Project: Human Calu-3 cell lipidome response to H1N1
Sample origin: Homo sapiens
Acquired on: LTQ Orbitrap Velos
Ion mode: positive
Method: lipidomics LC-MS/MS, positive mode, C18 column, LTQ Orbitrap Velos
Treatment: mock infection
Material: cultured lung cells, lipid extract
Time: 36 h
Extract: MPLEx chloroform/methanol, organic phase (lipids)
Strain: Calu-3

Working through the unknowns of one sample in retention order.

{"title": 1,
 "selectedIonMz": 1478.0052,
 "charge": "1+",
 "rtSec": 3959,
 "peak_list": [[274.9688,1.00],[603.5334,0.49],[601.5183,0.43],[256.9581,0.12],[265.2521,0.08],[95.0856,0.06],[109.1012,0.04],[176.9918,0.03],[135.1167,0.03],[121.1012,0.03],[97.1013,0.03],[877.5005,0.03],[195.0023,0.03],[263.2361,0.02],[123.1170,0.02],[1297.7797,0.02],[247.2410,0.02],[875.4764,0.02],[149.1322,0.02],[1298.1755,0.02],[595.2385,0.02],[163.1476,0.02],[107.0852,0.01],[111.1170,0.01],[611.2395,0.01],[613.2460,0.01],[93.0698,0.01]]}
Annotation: Tentatively the lipid CL 72:5 (C81H148O17P2, [M+Na]+).
Annotated peaks: 274.9688 C3H10NaO9P2+; 265.2521 C18H33O+; 256.9581 C3H8NaO8P2+; 109.1012 C8H13+; 95.0856 C7H11+

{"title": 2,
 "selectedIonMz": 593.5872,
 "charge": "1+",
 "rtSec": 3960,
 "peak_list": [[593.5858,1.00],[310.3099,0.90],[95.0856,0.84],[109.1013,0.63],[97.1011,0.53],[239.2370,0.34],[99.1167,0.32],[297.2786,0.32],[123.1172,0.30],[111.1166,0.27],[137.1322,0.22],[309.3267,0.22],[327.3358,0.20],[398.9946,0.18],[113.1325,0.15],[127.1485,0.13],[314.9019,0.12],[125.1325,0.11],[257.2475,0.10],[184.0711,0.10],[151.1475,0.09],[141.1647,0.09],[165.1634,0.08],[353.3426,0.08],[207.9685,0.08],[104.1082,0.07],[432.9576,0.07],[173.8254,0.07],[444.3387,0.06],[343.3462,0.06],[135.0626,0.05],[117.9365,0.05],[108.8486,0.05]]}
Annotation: Low-mass fragments fit 165.1634 C12H21+, 151.1475 C11H19+, 137.1322 C10H17+, 127.1485 C9H19+, 125.1325 C9H17+, 123.1172 C9H15+, 113.1325 C8H17+, 111.1166 C8H15+, 109.1013 C8H13+, 99.1167 C7H15+, 97.1011 C7H13+, 95.0856 C7H11+. No confident formula. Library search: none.

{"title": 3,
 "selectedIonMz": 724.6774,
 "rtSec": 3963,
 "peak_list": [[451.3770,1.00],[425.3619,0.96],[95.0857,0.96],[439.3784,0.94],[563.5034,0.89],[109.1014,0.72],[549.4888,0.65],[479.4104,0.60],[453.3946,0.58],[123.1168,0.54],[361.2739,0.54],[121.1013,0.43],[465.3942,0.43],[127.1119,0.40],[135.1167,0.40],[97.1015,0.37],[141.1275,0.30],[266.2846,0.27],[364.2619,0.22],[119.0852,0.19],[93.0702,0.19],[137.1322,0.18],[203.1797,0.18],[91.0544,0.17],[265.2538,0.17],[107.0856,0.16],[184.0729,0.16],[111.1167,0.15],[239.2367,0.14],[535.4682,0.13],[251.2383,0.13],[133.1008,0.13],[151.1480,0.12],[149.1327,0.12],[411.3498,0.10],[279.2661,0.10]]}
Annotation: Low-mass fragments fit 151.1480 C11H19+, 149.1327 C11H17+, 141.1275 C9H17O+, 137.1322 C10H17+, 135.1167 C10H15+, 133.1008 C10H13+, 127.1119 C8H15O+, 123.1168 C9H15+, 121.1013 C9H13+, 119.0852 C9H11+, 111.1167 C8H15+, 109.1014 C8H13+, 107.0856 C8H11+, 97.1015 C7H13+, 95.0857 C7H11+, 93.0702 C7H9+, 91.0544 C7H7+. No confident formula. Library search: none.

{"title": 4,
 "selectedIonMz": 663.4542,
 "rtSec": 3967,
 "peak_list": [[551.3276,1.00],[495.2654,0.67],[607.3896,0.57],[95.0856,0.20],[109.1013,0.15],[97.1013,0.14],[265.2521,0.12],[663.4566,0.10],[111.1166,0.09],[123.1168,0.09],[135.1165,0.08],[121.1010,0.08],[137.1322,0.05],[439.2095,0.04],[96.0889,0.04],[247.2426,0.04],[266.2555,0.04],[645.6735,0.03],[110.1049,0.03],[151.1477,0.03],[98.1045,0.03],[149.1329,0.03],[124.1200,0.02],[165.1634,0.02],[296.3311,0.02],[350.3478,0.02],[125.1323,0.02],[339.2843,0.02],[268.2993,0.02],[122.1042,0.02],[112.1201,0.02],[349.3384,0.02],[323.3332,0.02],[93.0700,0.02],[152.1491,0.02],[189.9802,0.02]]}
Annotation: Likely Tris(2,4-di-tert-butylphenyl)phosphate, CC(C)(C)c1ccc(OP(=O)(Oc2ccc(C(C)(C)C)cc2C(C)(C)C)Oc2ccc(C(C)(C)C)cc2C(C)(C)C)c(C(C)(C)C)c1 (C42H63O4P, [M+H]+).
Ranked candidates for C42H63O4P [M+H]+: Tris(2,4-di-tert-butylphenyl)phosphate, CC(C)(C)c1ccc(OP(=O)(Oc2ccc(C(C)(C)C)cc2C(C)(C)C)Oc2ccc(C(C)(C)C)cc2C(C)(C)C)c(C(C)(C)C)c1, p=0.74; tris(3,5-ditert-butylphenyl) phosphate, CC(C)(C)c1cc(OP(=O)(Oc2cc(C(C)(C)C)cc(C(C)(C)C)c2)Oc2cc(C(C)(C)C)cc(C(C)(C)C)c2)cc(C(C)(C)C)c1, p=0.04; other, p=0.22
Annotated peaks: 663.4566 C42H64O4P+ (precursor); 607.3896 C38H56O4P+ loss of C4H8; 551.3276 C34H48O4P+ loss of C8H16; 495.2654 C30H40O4P+ loss of C12H24; 265.2521 C18H33O+; 137.1322 C10H17+; 135.1165 C10H15+; 123.1168 C9H15+; 121.1010 C9H13+; 111.1166 C8H15+; 109.1013 C8H13+; 97.1013 C7H13+; 95.0856 C7H11+

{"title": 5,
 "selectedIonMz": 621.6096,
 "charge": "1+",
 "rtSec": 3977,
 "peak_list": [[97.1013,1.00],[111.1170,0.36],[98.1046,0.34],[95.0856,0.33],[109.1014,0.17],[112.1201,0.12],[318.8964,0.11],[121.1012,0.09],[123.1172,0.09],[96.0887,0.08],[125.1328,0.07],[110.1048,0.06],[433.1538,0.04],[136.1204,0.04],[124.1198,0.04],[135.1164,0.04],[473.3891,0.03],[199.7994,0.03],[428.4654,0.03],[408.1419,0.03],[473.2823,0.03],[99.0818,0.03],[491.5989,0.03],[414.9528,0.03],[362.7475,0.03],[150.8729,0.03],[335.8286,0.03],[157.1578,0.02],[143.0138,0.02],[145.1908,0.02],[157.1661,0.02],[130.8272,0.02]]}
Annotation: Low-mass fragments fit 125.1328 C9H17+, 123.1172 C9H15+, 121.1012 C9H13+, 111.1170 C8H15+, 109.1014 C8H13+, 97.1013 C7H13+, 95.0856 C7H11+. No confident formula. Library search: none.

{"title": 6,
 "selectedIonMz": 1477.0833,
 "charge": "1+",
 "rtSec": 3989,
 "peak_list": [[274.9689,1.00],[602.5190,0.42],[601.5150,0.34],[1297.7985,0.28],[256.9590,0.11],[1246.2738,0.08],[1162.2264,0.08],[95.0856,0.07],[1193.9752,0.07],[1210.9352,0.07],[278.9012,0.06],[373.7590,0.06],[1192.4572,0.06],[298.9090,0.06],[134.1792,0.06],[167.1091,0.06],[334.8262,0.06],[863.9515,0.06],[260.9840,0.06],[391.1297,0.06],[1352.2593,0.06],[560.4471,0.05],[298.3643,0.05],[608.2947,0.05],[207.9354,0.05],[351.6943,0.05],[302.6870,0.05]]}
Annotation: Ion formula probably C81H156NO17P2+.

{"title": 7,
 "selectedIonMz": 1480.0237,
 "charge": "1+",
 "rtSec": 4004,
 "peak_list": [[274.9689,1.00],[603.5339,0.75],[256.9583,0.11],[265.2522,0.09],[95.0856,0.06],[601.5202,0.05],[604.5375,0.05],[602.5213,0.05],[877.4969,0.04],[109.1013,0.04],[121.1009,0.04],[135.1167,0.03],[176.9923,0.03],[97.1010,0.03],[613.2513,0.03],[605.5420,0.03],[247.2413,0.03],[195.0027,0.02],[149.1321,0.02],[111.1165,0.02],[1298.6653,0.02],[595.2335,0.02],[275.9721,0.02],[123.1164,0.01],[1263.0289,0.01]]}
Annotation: Likely formula C81H150O17P2 ([M+Na]+, ion C81H150NaO17P2+). Likely class: Glycerophospholipids.
Annotated peaks: 274.9689 C3H10NaO9P2+; 265.2522 C18H33O+; 256.9583 C3H8NaO8P2+; 95.0856 C7H11+

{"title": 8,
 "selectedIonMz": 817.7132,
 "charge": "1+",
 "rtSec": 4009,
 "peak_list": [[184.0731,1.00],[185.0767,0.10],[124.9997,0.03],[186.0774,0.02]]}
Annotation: Likely formula C47H97N2O6P ([M+H]+, ion C47H98N2O6P+). Likely class: Sphingolipids.
Annotated peaks: 184.0731 C5H15NO4P+

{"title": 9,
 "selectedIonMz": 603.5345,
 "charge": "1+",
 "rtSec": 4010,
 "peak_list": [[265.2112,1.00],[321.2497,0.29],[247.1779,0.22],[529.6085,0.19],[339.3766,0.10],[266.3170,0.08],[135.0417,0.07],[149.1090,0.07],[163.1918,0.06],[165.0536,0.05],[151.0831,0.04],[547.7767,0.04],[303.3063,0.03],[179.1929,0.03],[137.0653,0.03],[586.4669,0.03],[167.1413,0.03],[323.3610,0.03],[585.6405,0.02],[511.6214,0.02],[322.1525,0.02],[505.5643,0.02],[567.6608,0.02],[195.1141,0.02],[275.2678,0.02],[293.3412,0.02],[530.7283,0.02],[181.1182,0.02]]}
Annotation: Ion formula C39H71O4+; adduct and structure open. This scan alone may not settle the call.

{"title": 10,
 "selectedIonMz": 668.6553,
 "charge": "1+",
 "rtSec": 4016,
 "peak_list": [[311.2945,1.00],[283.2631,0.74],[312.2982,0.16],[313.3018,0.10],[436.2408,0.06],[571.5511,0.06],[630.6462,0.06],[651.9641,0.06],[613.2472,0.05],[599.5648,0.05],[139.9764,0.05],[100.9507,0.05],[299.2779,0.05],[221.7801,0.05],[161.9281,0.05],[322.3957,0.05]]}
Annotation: Ion formula probably C42H86NO4+. This scan alone may not settle the call.
Annotated peaks: 311.2945 C20H39O2+; 283.2631 C18H35O2+

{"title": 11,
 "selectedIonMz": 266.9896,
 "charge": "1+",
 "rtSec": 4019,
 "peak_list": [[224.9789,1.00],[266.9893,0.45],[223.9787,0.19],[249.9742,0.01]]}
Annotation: Reads as inorganic or metal-containing ion.

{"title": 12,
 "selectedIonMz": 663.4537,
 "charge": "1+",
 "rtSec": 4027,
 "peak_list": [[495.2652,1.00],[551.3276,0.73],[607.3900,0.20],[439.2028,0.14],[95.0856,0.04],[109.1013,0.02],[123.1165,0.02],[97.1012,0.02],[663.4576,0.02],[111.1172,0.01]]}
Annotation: Likely Tris(2,4-di-tert-butylphenyl)phosphate, CC(C)(C)c1ccc(OP(=O)(Oc2ccc(C(C)(C)C)cc2C(C)(C)C)Oc2ccc(C(C)(C)C)cc2C(C)(C)C)c(C(C)(C)C)c1 (C42H63O4P, [M+H]+). Likely class: Organic phosphoric acids and derivatives.
Ranked candidates for C42H63O4P [M+H]+: Tris(2,4-di-tert-butylphenyl)phosphate, CC(C)(C)c1ccc(OP(=O)(Oc2ccc(C(C)(C)C)cc2C(C)(C)C)Oc2ccc(C(C)(C)C)cc2C(C)(C)C)c(C(C)(C)C)c1, p=0.80; tris(3,5-ditert-butylphenyl) phosphate, CC(C)(C)c1cc(OP(=O)(Oc2cc(C(C)(C)C)cc(C(C)(C)C)c2)Oc2cc(C(C)(C)C)cc(C(C)(C)C)c2)cc(C(C)(C)C)c1, p=0.04; other, p=0.16
Annotated peaks: 663.4576 C42H64O4P+ (precursor); 607.3900 C38H56O4P+ loss of C4H8; 551.3276 C34H48O4P+ loss of C8H16; 495.2652 C30H40O4P+ loss of C12H24; 439.2028 C26H32O4P+

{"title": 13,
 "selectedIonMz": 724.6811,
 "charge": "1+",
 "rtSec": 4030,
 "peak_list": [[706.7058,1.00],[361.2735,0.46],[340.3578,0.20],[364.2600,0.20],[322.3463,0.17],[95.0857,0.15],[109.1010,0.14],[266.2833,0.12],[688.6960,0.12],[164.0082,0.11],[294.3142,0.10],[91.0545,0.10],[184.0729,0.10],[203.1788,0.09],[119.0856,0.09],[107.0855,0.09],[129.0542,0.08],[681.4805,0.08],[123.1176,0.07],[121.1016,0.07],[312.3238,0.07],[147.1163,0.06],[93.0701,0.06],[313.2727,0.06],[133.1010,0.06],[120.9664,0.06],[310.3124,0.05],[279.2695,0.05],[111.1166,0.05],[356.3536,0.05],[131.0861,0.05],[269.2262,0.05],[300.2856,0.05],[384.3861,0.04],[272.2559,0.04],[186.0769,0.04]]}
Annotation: Ion formula probably C45H90NO5+. This scan alone may not settle the call.

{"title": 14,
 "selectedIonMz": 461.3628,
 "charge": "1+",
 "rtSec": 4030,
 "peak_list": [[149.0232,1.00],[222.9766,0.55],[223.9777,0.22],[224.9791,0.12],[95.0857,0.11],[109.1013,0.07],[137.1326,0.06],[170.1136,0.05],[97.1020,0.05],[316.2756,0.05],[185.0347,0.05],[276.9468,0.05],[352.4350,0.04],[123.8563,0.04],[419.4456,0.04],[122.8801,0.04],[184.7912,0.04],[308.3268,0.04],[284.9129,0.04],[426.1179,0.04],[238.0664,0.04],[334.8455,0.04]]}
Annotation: Likely formula C29H48O4 ([M+H]+, ion C29H49O4+). Likely class: Benzene and substituted derivatives. This scan alone may not settle the call.
Ranked candidates for C29H48O4 [M+H]+: 1-O-decyl 2-O-undecyl benzene-1,2-dicarboxylate, CCCCCCCCCCCOC(=O)c1ccccc1C(=O)OCCCCCCCCCC, p=0.12; 2-henicosoxycarbonylbenzoic acid, CCCCCCCCCCCCCCCCCCCCCOC(=O)c1ccccc1C(=O)O, p=0.04; 1-O-octyl 2-O-tridecyl benzene-1,2-dicarboxylate, CCCCCCCCCCCCCOC(=O)c1ccccc1C(=O)OCCCCCCCC, p=0.03; other, p=0.81
Annotated peaks: 149.0232 C8H5O3+; 137.1326 C10H17+; 109.1013 C8H13+; 97.1020 C7H13+; 95.0857 C7H11+

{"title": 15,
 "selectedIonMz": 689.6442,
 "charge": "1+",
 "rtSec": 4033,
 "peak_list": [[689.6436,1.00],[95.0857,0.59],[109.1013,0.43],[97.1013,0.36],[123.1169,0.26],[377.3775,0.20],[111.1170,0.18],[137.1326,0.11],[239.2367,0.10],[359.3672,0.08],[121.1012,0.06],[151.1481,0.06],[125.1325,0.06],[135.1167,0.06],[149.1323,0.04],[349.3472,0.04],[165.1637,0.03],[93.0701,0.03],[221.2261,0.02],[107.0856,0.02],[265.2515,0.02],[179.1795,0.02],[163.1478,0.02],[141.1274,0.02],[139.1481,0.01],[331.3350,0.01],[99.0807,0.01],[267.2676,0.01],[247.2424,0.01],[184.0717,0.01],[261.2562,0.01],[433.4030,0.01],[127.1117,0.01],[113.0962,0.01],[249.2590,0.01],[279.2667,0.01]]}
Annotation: Ion formula probably C45H85O4+.
Annotated peaks: 689.6436 C45H85O4+ (precursor); 377.3775 C26H49O+; 359.3672 C26H47+; 349.3472 C24H45O+; 239.2367 C16H31O+; 165.1637 C12H21+; 151.1481 C11H19+; 149.1323 C11H17+; 137.1326 C10H17+; 135.1167 C10H15+; 125.1325 C9H17+; 123.1169 C9H15+; 121.1012 C9H13+; 111.1170 C8H15+; 109.1013 C8H13+; 97.1013 C7H13+; 95.0857 C7H11+; 93.0701 C7H9+
